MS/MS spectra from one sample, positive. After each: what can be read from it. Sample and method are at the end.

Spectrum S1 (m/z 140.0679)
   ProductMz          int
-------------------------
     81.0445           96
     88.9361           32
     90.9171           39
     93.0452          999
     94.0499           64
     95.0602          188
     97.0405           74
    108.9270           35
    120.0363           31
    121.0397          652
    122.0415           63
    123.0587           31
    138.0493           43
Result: Low-mass fragments fit 95.0602 C5H7N2+, 81.0445 C4H5N2+. Observed at 16 s.

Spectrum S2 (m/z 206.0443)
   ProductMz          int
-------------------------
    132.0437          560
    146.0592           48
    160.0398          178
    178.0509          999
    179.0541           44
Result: [M+H]+ of C10H7NO4, probably xanthurenic acid, O=C(O)c1cc(O)c2cccc(O)c2n1. Observed at 66 s.

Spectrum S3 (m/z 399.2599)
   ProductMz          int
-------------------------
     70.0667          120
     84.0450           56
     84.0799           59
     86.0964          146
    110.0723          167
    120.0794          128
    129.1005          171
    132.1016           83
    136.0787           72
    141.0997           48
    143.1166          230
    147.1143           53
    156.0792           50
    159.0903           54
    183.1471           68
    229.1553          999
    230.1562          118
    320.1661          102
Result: The ion is C19H35N4O5+. This scan alone may not settle the call. Observed at 177 s.

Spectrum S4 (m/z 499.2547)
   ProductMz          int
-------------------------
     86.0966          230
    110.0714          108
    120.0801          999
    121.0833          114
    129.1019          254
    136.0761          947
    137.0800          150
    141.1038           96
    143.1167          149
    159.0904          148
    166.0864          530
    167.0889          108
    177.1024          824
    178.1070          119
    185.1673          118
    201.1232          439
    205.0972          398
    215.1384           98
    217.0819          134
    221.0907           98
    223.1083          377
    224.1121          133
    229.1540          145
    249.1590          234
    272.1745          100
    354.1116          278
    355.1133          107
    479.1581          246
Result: Ion C26H35N4O6+, likely [M+H]+ of C26H34N4O6; structure open. (p = 0.84). Observed at 210 s.
Annotated peaks: 272.1745: C16H22N3O+; 249.1590: C14H21N2O2+; 229.1540: C11H21N2O3+; 221.0907: C11H13N2O3+; 217.0819: C8H13N2O5+; 215.1384: C10H19N2O3+; 205.0972: C11H13N2O2+; 201.1232: C9H17N2O3+; 177.1024: C10H13N2O+; 166.0864: C9H12NO2+; 159.0904: C10H11N2+; 143.1167: C7H15N2O+; 136.0761: C8H10NO+; 129.1019: C6H13N2O+; 120.0801: C8H10N+; 110.0714: C5H8N3+; 86.0966: C5H12N+

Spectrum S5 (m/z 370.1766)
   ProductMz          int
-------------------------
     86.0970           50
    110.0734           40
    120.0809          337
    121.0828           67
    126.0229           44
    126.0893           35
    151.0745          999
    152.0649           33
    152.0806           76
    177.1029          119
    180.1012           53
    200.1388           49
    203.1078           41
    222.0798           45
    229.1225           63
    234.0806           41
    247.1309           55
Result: Tentative composition C20H24N3O4+. (p = 0.73). Observed at 210 s.
Annotated peaks: 229.1225: C15H17O2+; 200.1388: C9H18N3O2+; 180.1012: C10H14NO2+; 177.1029: C10H13N2O+; 151.0745: C9H11O2+; 120.0809: C8H10N+; 86.0970: C5H12N+

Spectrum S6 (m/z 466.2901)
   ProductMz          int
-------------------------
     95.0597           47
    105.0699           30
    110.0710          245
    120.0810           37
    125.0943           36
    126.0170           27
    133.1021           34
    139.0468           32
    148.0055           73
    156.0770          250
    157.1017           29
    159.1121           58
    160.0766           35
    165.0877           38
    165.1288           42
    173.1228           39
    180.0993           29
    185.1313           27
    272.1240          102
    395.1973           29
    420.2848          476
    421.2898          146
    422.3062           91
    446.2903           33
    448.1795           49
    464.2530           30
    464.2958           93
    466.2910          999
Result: Losses from the precursor: CH2O2 to 420.2848. Low-mass fragments fit 159.1121 C7H15N2O2+, 120.0810 C8H10N+, 110.0710 C5H8N3+, 105.0699 C8H9+, 95.0597 C5H7N2+. Possible markers: 110.0710 (histidine immonium). Candidate ion formulas, none certain: C24H40N3O6+ 0.18. Observed at 251 s.

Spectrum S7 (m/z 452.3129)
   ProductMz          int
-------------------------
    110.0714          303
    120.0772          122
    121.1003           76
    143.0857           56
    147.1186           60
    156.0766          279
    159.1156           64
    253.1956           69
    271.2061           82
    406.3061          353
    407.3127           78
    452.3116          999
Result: Ion C24H42N3O5+, likely [M+H]+ of C24H41N3O5; structure open. (p = 0.77). Observed at 267 s.
Possible structures for C24H41N3O5 [M+H]+ (probability): O=C(O)CCCCCCCCCCCCCCCCC(=O)NC(Cc1cnc[nH]1)C(=O)O (in silico) (0.12); O=C(CCCCCCCC1OC1CCCCCCCCO)NC(Cc1cnc[nH]1)C(=O)O (in silico) (0.07); none of these (0.81)
Annotated peaks: 452.3116: C24H42N3O5+ precursor; 407.3127: C23H41N3O3+•; 406.3061: C23H40N3O3+ loss of CH2O2; 271.2061: C19H27O+; 159.1156: C12H15+; 156.0766: C6H10N3O2+; 143.0857: C11H11+; 121.1003: C9H13+; 120.0772: C3H10N3O2+; 110.0714: C5H8N3+

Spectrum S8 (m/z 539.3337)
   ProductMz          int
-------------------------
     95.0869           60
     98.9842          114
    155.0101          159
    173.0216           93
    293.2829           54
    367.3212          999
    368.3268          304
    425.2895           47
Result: Probably LPG 20:1, C26H51O9P, as [M+H]+. (p = 0.72). Observed at 447 s.
Annotated peaks: 425.2895: C24H41O6+; 367.3212: C23H43O3+; 293.2829: C20H37O+; 173.0216: C3H10O6P+; 155.0101: C3H8O5P+; 98.9842: H4O4P+

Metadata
Organism: Mus musculus
Mass spectrometer: impact
Study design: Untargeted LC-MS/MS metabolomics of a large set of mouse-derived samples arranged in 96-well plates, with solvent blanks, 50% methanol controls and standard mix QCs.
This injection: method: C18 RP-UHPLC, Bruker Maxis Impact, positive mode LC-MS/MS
